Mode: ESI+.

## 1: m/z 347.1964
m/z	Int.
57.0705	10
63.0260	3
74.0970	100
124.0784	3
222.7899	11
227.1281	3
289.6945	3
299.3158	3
Main product ions: 74.0970 C4H12N+, 57.0705 C4H9+. Tentative composition C19H27N2O4+. Estimated probability 0.51. Observed at 200 s.

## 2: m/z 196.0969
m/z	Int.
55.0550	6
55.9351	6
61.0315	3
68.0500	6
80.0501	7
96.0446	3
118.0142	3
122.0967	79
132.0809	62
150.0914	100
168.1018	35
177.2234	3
Precursor loses CO to 168.1018, CH2O2 to 150.0914, CH2O2 + H2O to 132.0809, C2H2O3 to 122.0967. Tentatively 2-(2-formylpyrrol-1-yl)-3-methylbutanoic acid, CC(C)C(C(=O)O)n1cccc1C=O (C10H13NO3, [M+H]+). Estimated probability 0.56. Observed at 202 s.
Chance of each structure for C10H13NO3 [M+H]+: 2-(2-formylpyrrol-1-yl)-3-methylbutanoic acid, CC(C)C(C(=O)O)n1cccc1C=O, p=56% | 5-formyl-4-(2-methylpropyl)-1H-pyrrole-3-carboxylic acid, CC(C)Cc1c(C(=O)O)c[nH]c1C=O, p=4% | 3-tert-butyl-4-formyl-1H-pyrrole-2-carboxylic acid, CC(C)(C)c1c(C=O)c[nH]c1C(=O)O, p=3% | something else, p=37%

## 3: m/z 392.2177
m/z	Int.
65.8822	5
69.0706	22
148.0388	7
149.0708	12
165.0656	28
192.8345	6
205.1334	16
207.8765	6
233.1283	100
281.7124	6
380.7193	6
Assigned ions: 233.1283 C13H17N2O2+, 165.0656 C8H9N2O2+. Tentative composition C20H30N3O5+. Likely class: Carboxylic acids and derivatives. Estimated probability 0.77. Observed at 202 s.

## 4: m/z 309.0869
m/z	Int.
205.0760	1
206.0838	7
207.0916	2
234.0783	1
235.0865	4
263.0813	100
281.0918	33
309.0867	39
Precursor loses CO to 281.0918, CH2O2 to 263.0813. Fragments: 281.0918 C16H13N2O3+, 263.0813 C16H11N2O2+. [M+H]+ of C17H12N2O4, probably Flazin, O=C(O)c1cc2c([nH]c3ccccc32)c(-c2ccc(CO)o2)n1. Estimated probability 0.76. Observed at 207 s.
Chance of each structure for C17H12N2O4 [M+H]+: Flazin, O=C(O)c1cc2c([nH]c3ccccc32)c(-c2ccc(CO)o2)n1, p=76% | something else, p=24%

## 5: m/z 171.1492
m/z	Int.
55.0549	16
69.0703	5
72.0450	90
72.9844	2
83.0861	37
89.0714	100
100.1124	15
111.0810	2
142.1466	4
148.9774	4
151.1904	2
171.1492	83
C9H19N2O+; most likely C9H18N2O as [M+H]+. No structure assigned. Estimated probability 0.89. Observed at 207 s.
Chance of each structure for C9H18N2O [M+H]+: 3-Cyclohexyl-1,1-dimethylurea, CN(C)C(=O)NC1CCCCC1, p=28% | something else, p=72%

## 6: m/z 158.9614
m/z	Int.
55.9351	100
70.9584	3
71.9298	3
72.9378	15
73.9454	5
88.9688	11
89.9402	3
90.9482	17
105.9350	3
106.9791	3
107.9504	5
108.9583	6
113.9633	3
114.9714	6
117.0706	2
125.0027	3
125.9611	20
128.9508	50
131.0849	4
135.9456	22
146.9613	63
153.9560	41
Reads as inorganic or metal-containing ion. Estimated probability 0.80. Observed at 209 s.

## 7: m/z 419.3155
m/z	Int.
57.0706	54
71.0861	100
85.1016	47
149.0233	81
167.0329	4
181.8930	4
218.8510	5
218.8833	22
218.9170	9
C26H43O4+; most likely C26H42O4 as [M+H]+. No structure assigned. Likely class: Benzene and substituted derivatives. Estimated probability 0.97. Observed at 209 s.
Chance of each structure for C26H42O4 [M+H]+: Diisononyl phthalate, CC(C)CCCCCCOC(=O)c1ccccc1C(=O)OCCCCCCC(C)C, p=30% | Bis(3,5,5-trimethylhexyl) phthalate, CC(CCOC(=O)c1ccccc1C(=O)OCCC(C)CC(C)(C)C)CC(C)(C)C, p=5% | bis(2,4-dimethylheptyl) benzene-1,2-dicarboxylate, CCCC(C)CC(C)COC(=O)c1ccccc1C(=O)OCC(C)CC(C)CCC, p=3% | something else, p=62%

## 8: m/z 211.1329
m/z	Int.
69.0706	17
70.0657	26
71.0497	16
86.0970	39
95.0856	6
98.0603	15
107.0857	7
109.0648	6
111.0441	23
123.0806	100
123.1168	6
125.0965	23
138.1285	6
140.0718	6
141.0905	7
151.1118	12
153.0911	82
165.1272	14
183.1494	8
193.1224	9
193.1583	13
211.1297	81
Precursor loses CH2O2 to 165.1272, C2H4O2 to 151.1118. Small ions: 125.0965 C8H13O+, 123.0806 C8H11O+, 111.0441 C6H7O2+, 86.0970 C5H12N+, 71.0497 C4H7O+. Observed at 210 s.

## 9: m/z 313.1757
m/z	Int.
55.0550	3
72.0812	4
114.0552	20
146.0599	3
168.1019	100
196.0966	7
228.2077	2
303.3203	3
Fragments: 196.0966 C10H14NO3+, 168.1019 C9H14NO2+, 114.0552 C5H8NO2+. C15H25N2O5+; most likely C15H24N2O5 as [M+H]+. No structure assigned. Estimated probability 0.78. Observed at 210 s.

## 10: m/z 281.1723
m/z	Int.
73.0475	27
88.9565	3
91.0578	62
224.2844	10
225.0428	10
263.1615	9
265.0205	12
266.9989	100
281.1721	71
Reads as siloxane background ion. Estimated probability 0.95. Observed at 210 s.

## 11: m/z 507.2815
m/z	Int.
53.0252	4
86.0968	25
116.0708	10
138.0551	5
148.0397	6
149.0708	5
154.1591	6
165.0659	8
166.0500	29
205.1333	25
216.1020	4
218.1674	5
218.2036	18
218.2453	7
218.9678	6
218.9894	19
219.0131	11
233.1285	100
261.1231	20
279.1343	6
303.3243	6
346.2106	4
Tentative composition C25H39N4O7+. Another ion of the same compound would help confirm this. Estimated probability 0.82. Observed at 212 s.

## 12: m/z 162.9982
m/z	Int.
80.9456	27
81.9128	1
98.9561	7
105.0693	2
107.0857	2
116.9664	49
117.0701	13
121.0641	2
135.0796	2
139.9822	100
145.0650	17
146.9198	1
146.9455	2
Reads as inorganic or metal-containing ion. Estimated probability 0.80. Observed at 214 s.

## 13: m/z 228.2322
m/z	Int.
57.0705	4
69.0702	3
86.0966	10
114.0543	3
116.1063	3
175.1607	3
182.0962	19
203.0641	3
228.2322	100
C14H30NO+; most likely C14H29NO as [M+H]+. No structure assigned. Observed at 218 s.

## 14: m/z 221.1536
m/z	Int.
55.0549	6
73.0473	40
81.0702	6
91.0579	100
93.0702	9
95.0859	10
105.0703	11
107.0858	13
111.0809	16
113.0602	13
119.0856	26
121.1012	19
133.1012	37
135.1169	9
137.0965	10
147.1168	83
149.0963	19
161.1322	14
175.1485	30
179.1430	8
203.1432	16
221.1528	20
Precursor loses H2O to 203.1432, CH2O2 to 175.1485, C2H4O2 to 161.1322. Main product ions: 147.1168 C11H15+, 133.1012 C10H13+. C14H21O2+; most likely C14H20O2 as [M+H]+. No structure assigned. Estimated probability 0.71. Observed at 220 s.

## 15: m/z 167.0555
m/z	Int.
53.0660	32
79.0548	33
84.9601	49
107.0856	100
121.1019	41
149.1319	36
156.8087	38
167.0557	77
Tentative composition C5H11O6+. Another ion of the same compound would help confirm this. Observed at 226 s.

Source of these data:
Organisms in the study include: Botrytis cinerea, Bacillus subtilis
MS platform: Q Exactive HF
Method: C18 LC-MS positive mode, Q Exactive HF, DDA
Data set: Botrytis-Bacillus - Interaction
